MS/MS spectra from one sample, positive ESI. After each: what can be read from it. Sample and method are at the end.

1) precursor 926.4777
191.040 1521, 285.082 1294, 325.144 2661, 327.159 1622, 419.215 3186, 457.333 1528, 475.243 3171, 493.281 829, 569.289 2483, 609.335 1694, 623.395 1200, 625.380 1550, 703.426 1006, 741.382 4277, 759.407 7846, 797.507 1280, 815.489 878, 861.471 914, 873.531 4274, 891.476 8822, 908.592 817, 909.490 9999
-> Composition C57H68NO10+; not identified further. Likely class: Benzene and substituted derivatives. This scan alone may not settle the call. Eluted at 17.4 min.
Peak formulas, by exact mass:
  623.395 C38H55O7+
  569.289 C36H41O6+
  457.333 C29H45O4+
  419.215 C27H31O4+
  327.159 C20H23O4+
  285.082 C9H17O10+

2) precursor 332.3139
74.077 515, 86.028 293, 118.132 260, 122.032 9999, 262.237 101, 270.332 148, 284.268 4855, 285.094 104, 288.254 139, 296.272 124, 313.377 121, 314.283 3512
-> Best ion formula, uncertain: C19H42NO3+. This scan alone may not settle the call. Eluted at 17.3 min.

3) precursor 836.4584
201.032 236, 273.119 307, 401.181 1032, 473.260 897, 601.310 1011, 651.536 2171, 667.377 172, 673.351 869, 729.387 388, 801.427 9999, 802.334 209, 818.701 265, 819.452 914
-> Ion C40H70NO17+, likely [M+NH4]+ of C40H66O17; structure open. This scan alone may not settle the call. Eluted at 17.9 min.
Structure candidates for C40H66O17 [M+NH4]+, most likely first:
  O=C(O)CCCCC(=O)OCCCCOC(=O)CCCCC(=O)OCCCCOC(=O)CCCCC(=O)OCCCCOC(=O)CCCCC(=O)OCCCCO (in silico) 0.15
  not listed 0.85
Peak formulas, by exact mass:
  801.427 C40H65O16+ (loss of H2O + NH3)
  673.351 C37H53O11+ (loss of C3H17NO6)
  601.310 C26H49O15+
  473.260 C20H41O12+
  401.181 C19H29O9+

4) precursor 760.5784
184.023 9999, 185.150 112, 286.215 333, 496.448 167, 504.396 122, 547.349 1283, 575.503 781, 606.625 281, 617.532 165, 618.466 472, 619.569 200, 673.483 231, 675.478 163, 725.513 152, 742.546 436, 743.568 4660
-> Best ion formula, uncertain: C42H83NO8P+. This scan alone may not settle the call. Eluted at 18.5 min.
Peak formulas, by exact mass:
  575.503 C37H67O4+ (loss of C5H16NO4P)
  184.023 C7H6NO5+

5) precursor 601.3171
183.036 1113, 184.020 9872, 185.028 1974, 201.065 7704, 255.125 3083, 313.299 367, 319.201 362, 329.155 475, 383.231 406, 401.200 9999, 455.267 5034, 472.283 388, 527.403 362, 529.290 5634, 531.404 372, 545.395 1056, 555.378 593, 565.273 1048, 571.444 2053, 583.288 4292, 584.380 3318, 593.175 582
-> Best ion formula, uncertain: C30H49O12+. This scan alone may not settle the call. Eluted at 17.9 min.

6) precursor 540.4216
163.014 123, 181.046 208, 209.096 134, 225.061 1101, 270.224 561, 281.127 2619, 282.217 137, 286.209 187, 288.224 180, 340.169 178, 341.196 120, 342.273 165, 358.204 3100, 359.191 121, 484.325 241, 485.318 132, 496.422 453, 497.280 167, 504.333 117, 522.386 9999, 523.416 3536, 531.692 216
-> Composition C31H58NO6+; not identified further. This scan alone may not settle the call. Eluted at 18.5 min.

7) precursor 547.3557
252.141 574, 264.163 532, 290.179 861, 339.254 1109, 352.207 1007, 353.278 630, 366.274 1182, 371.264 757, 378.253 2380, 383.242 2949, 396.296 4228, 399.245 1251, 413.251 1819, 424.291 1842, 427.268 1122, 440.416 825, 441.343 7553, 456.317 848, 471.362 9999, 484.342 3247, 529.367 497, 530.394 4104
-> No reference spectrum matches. Candidate ion formulas, none certain: C27H51N2O9+ 0.09. Eluted at 18.0 min.

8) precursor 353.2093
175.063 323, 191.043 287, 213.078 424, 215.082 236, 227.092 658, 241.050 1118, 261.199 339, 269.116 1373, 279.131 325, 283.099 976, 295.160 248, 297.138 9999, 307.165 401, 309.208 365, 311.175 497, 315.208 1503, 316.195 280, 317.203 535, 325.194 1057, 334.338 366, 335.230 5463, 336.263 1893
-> Best ion formula, uncertain: C23H29O3+. This ion alone may not settle the call. Much of the strong signal is not assigned to this ion. Eluted at 17.7 min.

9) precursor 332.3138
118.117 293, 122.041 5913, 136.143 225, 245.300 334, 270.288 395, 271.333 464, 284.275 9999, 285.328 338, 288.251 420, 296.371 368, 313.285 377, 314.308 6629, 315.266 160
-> Best ion formula, uncertain: C19H42NO3+. This scan alone may not settle the call. Eluted at 18.3 min.

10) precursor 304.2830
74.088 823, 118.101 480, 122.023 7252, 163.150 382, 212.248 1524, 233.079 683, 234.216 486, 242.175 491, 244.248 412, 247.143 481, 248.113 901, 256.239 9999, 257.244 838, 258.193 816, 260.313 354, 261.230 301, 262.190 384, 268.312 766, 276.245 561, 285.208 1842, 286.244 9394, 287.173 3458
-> Composition C17H38NO3+; not identified further. This scan alone may not settle the call. Eluted at 17.2 min.

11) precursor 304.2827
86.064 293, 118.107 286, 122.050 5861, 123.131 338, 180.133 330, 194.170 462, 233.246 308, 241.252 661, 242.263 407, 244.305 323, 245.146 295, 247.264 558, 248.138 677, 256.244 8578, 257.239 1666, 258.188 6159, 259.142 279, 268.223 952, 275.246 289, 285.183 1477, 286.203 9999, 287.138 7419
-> Best ion formula, uncertain: C17H38NO3+. This scan alone may not settle the call. Much of the strong signal is not assigned to this ion. Eluted at 18.3 min.

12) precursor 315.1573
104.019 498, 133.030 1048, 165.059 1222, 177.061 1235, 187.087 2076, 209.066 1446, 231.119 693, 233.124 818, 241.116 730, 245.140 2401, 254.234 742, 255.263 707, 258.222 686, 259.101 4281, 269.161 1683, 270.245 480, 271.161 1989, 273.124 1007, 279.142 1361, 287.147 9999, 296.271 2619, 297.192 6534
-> Best ion formula, uncertain: C19H23O4+. This scan alone may not settle the call. Eluted at 17.6 min.

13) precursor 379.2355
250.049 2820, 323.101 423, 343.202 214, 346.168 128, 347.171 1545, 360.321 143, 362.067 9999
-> Best ion formula, uncertain: C24H31N2O2+. This scan alone may not settle the call. Much of the strong signal is not assigned to this ion. Eluted at 18.3 min.

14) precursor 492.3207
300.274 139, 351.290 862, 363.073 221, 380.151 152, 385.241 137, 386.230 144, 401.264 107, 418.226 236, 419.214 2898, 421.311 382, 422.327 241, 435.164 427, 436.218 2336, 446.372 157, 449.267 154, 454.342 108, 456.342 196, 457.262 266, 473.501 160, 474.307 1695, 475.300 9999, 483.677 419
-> Best ion formula, uncertain: C28H47NO4P+. This scan alone may not settle the call. Eluted at 17.6 min.

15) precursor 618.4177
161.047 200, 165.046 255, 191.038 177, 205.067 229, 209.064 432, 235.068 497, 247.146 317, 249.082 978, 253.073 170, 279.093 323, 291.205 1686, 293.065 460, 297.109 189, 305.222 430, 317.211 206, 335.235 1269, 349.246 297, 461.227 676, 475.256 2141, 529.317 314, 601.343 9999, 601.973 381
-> Composition C32H60NO10+; not identified further. This scan alone may not settle the call. Much of the strong signal is not assigned to this ion. Eluted at 17.3 min.

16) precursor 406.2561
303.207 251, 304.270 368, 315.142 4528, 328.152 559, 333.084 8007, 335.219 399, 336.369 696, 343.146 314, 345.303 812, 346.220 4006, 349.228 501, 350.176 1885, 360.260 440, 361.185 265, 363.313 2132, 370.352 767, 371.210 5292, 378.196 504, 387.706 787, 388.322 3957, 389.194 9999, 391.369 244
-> Best ion formula, uncertain: C23H36NO5+. This scan alone may not settle the call. Much of the strong signal is not assigned to this ion. Eluted at 17.7 min.

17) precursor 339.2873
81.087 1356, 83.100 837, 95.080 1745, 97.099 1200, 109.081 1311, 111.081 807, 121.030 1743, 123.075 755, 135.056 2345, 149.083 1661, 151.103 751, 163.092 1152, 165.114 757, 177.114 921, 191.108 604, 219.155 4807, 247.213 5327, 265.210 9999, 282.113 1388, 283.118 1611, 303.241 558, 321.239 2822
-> Best ion formula, uncertain: C21H39O3+. This scan alone may not settle the call. Much of the strong signal is not assigned to this ion. Eluted at 18.2 min.

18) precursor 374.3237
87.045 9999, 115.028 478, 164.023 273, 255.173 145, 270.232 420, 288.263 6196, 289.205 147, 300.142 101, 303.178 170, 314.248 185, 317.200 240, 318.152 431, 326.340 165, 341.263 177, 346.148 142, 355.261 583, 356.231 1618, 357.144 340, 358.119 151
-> Best ion formula, uncertain: C21H44NO4+. This scan alone may not settle the call. Eluted at 17.8 min.
Peak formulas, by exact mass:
  87.045 C4H7O2+

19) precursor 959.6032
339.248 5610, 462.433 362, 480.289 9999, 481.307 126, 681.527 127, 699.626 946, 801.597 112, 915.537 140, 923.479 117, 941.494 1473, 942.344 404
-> Tentatively the lipid LPE 18:1 (C23H46NO7P, [2M+H]+). This ion alone may not settle the call. Eluted at 18.4 min.

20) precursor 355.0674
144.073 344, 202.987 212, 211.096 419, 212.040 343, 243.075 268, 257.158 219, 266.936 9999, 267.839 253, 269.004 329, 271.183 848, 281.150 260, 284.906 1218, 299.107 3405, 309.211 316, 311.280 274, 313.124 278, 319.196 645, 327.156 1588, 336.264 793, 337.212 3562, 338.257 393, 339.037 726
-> Reads as siloxane background ion. This scan alone may not settle the call. Eluted at 18.2 min.

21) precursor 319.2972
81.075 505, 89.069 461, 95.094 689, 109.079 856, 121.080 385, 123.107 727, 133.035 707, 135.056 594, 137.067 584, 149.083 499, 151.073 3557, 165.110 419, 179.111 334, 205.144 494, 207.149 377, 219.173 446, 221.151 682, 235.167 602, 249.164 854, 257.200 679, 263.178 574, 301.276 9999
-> Best ion formula, uncertain: C22H39O+. This scan alone may not settle the call. Much of the strong signal is not assigned to this ion. Eluted at 18.4 min.

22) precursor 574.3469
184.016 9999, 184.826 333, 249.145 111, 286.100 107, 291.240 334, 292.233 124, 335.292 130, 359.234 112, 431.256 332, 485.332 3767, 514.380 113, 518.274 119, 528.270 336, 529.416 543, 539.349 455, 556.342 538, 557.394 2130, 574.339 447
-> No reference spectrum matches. Candidate ion formulas, none certain: C29H53NO8P+ 0.17. Eluted at 17.1 min.

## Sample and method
Organism or sample type: Homo sapiens
Acquired on: LTQ Orbitrap Velos
Preparation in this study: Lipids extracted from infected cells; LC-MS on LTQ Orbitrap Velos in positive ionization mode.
This injection: method: lipidomics, positive ionization, LTQ Orbitrap Velos; treatment: icSARS-CoV delta ORF6 mutant infection; strain: 2B4; dose: MOI 5; time: 36 h post-infection; material: cells
Title: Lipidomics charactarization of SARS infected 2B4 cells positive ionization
Tags: proteomics
MassIVE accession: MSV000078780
